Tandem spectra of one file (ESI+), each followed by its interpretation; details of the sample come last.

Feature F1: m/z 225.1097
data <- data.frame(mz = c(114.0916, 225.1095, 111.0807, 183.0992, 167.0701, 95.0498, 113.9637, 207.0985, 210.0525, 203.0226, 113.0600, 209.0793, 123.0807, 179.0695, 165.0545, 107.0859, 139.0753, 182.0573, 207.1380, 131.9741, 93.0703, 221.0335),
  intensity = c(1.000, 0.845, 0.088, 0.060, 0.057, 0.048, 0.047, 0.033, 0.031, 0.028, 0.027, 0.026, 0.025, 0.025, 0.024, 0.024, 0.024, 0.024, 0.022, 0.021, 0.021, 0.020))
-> Best ion formula, uncertain: C10H18NaO4+. Some main peaks are unassigned, so the spectrum may be mixed. RT 1.0 min.

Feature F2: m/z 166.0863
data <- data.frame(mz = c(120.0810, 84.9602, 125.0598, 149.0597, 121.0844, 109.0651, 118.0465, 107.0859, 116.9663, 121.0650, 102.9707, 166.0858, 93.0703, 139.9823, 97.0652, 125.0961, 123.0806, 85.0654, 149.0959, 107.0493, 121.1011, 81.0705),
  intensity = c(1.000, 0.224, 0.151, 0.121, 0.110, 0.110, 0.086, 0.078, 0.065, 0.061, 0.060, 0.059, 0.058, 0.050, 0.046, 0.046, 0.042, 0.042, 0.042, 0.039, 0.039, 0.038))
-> Likely formula C9H11NO2 ([M+H]+, ion C9H12NO2+). (p = 0.90). RT 1.0 min.
Peaks: 85.0654 = C5H9O+; 93.0703 = C7H9+; 97.0652 = C6H9O+; 107.0859 = C8H11+; 109.0651 = C7H9O+; 120.0810 = C8H10N+; 121.0650 = C8H9O+; 123.0806 = C8H11O+; 125.0598 = C7H9O2+; 149.0597 = C9H9O2+; 166.0858 = C9H12NO2+ precursor

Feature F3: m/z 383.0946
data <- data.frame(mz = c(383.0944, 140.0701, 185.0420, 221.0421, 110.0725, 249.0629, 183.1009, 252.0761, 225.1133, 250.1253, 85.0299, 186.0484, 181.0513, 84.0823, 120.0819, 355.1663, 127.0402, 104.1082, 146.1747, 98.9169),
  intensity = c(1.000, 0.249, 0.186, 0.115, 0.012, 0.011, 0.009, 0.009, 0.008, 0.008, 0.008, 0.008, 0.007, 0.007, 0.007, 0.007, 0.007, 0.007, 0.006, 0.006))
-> Ion formula C15H20NaO10+; adduct and structure open. (p = 0.99). RT 1.0 min.
Peaks: 185.0420 = C6H10NaO5+; 221.0421 = C9H10NaO5+; 383.0944 = C15H20NaO10+ precursor

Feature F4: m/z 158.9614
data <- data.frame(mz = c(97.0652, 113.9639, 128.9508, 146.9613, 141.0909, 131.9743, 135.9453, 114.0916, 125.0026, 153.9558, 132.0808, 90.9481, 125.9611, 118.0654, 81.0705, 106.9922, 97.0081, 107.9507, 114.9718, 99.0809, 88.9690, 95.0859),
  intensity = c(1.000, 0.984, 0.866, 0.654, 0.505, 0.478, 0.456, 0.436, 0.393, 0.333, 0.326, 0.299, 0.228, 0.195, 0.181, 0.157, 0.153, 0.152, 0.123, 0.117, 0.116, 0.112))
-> Probably not a sample metabolite as such: iron adduct ion, FeC3H5NO3+. (p = 0.97). RT 1.0 min.

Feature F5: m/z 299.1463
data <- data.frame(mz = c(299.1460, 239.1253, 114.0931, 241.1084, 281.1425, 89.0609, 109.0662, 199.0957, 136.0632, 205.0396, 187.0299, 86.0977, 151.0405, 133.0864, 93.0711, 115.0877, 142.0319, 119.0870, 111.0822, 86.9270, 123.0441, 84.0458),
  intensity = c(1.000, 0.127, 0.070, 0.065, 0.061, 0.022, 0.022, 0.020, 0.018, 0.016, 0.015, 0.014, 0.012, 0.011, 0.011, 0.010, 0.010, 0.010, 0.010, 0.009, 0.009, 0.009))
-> Mass differences fit C2H4O2 to 239.1253. Low-mass fragments fit 133.0864 C6H13O3+. RT 1.0 min.

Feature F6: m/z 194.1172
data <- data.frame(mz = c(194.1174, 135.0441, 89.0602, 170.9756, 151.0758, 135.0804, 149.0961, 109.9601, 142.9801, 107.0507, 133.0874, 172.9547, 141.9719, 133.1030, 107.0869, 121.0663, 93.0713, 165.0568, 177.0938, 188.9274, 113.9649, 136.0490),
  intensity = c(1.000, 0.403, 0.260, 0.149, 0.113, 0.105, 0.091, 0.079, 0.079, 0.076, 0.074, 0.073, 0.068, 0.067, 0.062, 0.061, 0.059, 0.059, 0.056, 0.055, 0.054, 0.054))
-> Ion formula C11H16NO2+; adduct and structure open. RT 1.0 min.

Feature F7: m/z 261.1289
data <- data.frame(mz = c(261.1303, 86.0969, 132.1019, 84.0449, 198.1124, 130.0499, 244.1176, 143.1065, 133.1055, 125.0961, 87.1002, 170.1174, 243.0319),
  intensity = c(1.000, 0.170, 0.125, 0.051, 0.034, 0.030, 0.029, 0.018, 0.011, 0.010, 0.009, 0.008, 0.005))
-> Low-mass fragments fit 86.0969 C5H12N+, 84.0449 C4H6NO+. Often a marker: 86.0969 (leucine or isoleucine immonium), 84.0449 (glutamate or glutamine fragment); isomers are possible. RT 1.1 min.

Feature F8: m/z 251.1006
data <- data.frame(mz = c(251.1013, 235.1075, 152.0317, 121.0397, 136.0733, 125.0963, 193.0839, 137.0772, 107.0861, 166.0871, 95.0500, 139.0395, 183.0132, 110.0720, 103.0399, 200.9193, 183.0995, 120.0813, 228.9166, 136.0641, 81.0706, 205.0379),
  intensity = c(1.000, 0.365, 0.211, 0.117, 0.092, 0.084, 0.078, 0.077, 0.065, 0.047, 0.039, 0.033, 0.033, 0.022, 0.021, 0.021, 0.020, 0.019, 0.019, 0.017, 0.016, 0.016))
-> Likely formula C10H16N2O4 ([M+Na]+, ion C10H16N2NaO4+). This scan alone may not settle the call. (p = 0.71). RT 1.1 min.
Peaks: 81.0706 = C6H9+; 95.0500 = C6H7O+; 103.0399 = C4H7O3+; 107.0861 = C8H11+; 120.0813 = C8H10N+; 121.0397 = C6H5N2O+; 125.0963 = C8H13O+; 136.0733 = C6H11NNaO+; 139.0395 = C7H7O3+; 152.0317 = C5H7NNaO3+; 166.0871 = C9H12NO2+; 183.0995 = C8H16NaO3+; 193.0839 = C9H14NaO3+; 251.1013 = C10H16N2NaO4+ precursor
Ranked candidates for C10H16N2O4 [M+Na]+: 0.23 3-(3,6-dioxo-5-propan-2-ylpiperazin-2-yl)propanoic acid, CC(C)C1NC(=O)C(CCC(=O)O)NC1=O; 0.77 other

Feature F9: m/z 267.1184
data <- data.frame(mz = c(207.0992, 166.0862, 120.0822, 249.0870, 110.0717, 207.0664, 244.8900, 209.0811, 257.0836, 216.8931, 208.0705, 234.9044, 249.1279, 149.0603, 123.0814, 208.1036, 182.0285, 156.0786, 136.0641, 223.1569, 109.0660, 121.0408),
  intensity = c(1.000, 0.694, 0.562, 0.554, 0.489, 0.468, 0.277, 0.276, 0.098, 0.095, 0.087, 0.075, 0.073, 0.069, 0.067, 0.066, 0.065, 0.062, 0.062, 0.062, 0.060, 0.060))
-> Low-mass fragments fit 123.0814 C8H11O+. RT 1.1 min.

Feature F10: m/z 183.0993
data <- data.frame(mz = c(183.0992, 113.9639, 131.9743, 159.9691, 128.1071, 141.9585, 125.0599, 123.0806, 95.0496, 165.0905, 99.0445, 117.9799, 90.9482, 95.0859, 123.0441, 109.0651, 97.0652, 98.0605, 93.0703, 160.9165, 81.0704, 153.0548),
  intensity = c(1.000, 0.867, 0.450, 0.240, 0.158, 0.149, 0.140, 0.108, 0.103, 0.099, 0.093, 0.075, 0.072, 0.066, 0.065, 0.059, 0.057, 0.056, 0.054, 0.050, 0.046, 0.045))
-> Best ion formula, uncertain: C6H11N6O+. This scan alone may not settle the call. Some main peaks are unassigned, so the spectrum may be mixed. RT 1.1 min.

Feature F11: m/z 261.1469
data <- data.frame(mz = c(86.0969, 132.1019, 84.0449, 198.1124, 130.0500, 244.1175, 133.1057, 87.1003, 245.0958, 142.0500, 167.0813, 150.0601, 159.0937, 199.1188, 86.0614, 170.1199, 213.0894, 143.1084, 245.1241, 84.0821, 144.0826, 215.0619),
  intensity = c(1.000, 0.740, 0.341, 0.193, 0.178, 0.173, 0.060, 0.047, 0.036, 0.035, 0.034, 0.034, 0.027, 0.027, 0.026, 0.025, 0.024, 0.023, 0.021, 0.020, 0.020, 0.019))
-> Tentatively gamma-Glutamylleucine, CC(C)CC(NC(=O)CCC(N)C(=O)O)C(=O)O or a related isomer (C11H20N2O5, [M+H]+). (p = 0.67). RT 1.1 min.
Peaks: 84.0449 = C4H6NO+; 86.0969 = C5H12N+; 130.0500 = C5H8NO3+; 132.1019 = C6H14NO2+; 198.1124 = C10H16NO3+; 244.1175 = C11H18NO5+
Ranked candidates for C11H20N2O5 [M+H]+: 0.38 gamma-Glutamylleucine, CC(C)CC(NC(=O)CCC(N)C(=O)O)C(=O)O; 0.11 gamma-Glu-Ile, CCC(C)C(NC(=O)CCC(N)C(=O)O)C(=O)O; 0.03 2-[[(4S)-4-amino-4-carboxybutanoyl]amino]hexanoic acid, CCCCC(NC(=O)CCC(N)C(=O)O)C(=O)O; 0.48 other

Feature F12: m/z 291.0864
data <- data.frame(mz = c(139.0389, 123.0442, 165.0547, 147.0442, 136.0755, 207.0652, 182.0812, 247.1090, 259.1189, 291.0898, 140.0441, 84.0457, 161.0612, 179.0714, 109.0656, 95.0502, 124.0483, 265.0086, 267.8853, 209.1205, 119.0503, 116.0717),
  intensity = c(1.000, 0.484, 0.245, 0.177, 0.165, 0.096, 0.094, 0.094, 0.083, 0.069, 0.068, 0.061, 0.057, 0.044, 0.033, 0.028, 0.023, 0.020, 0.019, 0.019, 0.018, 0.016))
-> [M+H]+ of C15H14O6, probably epicatechin, Oc1cc(O)c2c(c1)OC(c1ccc(O)c(O)c1)C(O)C2. Likely class: Flavonoids. (p = 0.81). RT 1.1 min.
Peaks: 123.0442 = C7H7O2+; 139.0389 = C7H7O3+; 147.0442 = C9H7O2+; 165.0547 = C9H9O3+; 179.0714 = C10H11O3+; 207.0652 = C11H11O4+; 291.0898 = C15H15O6+ precursor
Ranked candidates for C15H14O6 [M+H]+: 0.81 epicatechin, Oc1cc(O)c2c(c1)OC(c1ccc(O)c(O)c1)C(O)C2; 0.19 other

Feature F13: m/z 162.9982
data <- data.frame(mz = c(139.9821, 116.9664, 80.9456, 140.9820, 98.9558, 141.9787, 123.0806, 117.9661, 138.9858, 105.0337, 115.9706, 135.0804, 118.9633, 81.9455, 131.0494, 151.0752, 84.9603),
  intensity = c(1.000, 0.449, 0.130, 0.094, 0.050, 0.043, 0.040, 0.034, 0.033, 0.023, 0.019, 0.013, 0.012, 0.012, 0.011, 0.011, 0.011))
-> Likely inorganic or metal-containing ion. (p = 0.80). RT 1.1 min.

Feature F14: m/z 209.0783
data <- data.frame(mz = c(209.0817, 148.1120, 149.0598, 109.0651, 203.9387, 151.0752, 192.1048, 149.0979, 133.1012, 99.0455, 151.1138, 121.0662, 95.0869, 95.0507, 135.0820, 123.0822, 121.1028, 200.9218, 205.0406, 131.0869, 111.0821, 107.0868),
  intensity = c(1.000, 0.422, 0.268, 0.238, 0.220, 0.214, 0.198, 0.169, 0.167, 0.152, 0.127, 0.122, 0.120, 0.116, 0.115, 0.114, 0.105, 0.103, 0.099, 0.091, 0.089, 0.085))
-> Low-mass fragments fit 109.0651 C7H9O+. RT 1.1 min.

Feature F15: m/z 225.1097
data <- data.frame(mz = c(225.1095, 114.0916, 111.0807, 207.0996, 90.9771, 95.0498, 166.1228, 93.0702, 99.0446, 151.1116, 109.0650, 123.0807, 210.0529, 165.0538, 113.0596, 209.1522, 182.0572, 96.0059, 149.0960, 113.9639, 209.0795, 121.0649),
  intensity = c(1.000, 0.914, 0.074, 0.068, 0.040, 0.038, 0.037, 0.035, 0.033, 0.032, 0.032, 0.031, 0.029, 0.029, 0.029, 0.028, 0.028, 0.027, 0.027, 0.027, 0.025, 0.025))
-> Best ion formula, uncertain: C10H18NaO4+. This scan alone may not settle the call. RT 1.2 min.

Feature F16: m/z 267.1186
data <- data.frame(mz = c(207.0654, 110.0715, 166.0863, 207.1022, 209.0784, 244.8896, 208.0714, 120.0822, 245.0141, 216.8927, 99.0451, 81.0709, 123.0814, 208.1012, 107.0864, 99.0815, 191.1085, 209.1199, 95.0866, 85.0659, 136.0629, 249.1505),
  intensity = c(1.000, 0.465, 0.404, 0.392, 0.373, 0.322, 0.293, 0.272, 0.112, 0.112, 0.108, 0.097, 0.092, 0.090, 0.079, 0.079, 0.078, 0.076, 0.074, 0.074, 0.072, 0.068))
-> Low-mass fragments fit 107.0864 C8H11+. RT 1.2 min.

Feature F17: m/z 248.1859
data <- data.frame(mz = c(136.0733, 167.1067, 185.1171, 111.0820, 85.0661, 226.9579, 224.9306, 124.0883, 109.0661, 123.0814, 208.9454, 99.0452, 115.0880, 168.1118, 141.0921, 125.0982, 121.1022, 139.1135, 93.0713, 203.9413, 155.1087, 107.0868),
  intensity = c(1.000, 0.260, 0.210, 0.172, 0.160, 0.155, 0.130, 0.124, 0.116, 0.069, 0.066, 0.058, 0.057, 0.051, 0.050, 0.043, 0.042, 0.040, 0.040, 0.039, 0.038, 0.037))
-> Best ion formula, uncertain: C12H26NO4+. (p = 0.56). RT 1.2 min.
Peaks: 99.0452 = C5H7O2+; 121.1022 = C9H13+; 123.0814 = C8H11O+; 167.1067 = C10H15O2+; 185.1171 = C10H17O3+

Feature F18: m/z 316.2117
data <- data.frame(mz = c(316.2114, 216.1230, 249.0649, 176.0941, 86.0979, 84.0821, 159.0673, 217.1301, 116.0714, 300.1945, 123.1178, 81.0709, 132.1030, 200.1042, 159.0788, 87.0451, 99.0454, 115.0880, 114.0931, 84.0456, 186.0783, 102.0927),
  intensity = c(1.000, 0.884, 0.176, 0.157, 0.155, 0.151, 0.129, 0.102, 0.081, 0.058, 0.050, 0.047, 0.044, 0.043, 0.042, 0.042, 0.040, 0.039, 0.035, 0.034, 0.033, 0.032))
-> Likely formula C16H29NO5 ([M+H]+, ion C16H30NO5+). This scan alone may not settle the call. (p = 0.79). RT 1.2 min.
Peaks: 81.0709 = C6H9+; 87.0451 = C4H7O2+; 116.0714 = C5H10NO2+; 123.1178 = C9H15+; 132.1030 = C6H14NO2+; 159.0673 = C10H9NO+•; 216.1230 = C10H18NO4+; 316.2114 = C16H30NO5+ precursor
Ranked candidates for C16H29NO5 [M+H]+: 0.31 COC(=O)CCC(=O)OCCN1C(C)(C)CC(O)CC1(C)C; 0.17 C=C(CC(=O)OC)OOCCN1C(C)(C)CC(O)CC1(C)C; 0.52 other

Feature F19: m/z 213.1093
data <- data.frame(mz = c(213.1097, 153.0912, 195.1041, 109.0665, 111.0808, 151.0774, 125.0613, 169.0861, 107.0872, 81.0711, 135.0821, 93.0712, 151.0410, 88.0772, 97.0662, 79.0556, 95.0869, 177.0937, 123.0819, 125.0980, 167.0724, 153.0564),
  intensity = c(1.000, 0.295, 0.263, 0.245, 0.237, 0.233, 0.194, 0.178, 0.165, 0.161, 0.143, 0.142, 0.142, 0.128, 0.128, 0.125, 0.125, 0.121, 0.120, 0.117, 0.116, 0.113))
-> Best ion formula, uncertain: C9H18NaO4+. The call may need more than this one scan. RT 1.2 min.

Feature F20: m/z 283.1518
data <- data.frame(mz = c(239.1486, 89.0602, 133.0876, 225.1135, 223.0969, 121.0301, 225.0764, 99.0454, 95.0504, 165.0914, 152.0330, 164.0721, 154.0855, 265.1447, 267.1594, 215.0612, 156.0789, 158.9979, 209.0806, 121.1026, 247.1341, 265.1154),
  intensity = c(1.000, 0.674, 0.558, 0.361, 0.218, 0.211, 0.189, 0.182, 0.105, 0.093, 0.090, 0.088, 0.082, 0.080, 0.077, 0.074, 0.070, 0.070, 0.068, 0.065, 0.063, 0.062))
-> Low-mass fragments fit 89.0602 C4H9O2+. Often a marker: 89.0602 (polyethylene glycol unit); isomers are possible. RT 1.2 min.

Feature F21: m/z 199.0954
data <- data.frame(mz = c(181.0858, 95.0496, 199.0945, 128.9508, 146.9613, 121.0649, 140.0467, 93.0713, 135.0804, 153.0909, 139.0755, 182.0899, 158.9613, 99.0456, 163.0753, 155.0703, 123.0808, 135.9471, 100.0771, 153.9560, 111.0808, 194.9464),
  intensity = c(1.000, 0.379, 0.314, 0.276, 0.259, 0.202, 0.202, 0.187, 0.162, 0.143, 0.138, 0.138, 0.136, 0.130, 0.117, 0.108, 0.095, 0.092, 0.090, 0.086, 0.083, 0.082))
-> Mass differences fit H2O to 181.0858, CH2O2 to 153.0909, C2H4O2 to 139.0755, CH2O2 + H2O to 135.0804. Ranked ion formulas (unconfirmed): C10H15O4+ (59% of fragment height). Top candidate: [M+H]+ of C10H14O4. Under C10H15O4+: peaks explained: 181.0858 C10H13O3+, 163.0753 C10H11O2+, 155.0703 C8H11O3+, 153.0909 C9H13O2+, 139.0755 C8H11O2+, 135.0804 C9H11O+, 123.0808 C8H11O+, 121.0649 C8H9O+, 111.0808 C7H11O+, 95.0496 C6H7O+. RT 1.2 min.

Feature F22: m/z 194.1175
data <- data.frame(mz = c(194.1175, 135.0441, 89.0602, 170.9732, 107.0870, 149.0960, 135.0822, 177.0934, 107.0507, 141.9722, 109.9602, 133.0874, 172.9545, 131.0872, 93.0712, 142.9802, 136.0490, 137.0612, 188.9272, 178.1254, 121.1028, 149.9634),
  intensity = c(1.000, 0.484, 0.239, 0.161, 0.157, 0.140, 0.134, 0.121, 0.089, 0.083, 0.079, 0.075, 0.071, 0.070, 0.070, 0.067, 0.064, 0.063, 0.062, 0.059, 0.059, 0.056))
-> Ion formula C11H16NO2+; adduct and structure open. This scan alone may not settle the call. RT 1.2 min.

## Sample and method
Listed for the study as a whole: Homo sapiens, environmental samples
MS platform: Orbitrap (Q-Exactive)
Study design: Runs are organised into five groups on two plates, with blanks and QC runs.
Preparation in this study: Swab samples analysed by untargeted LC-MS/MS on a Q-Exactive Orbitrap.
Material: swab
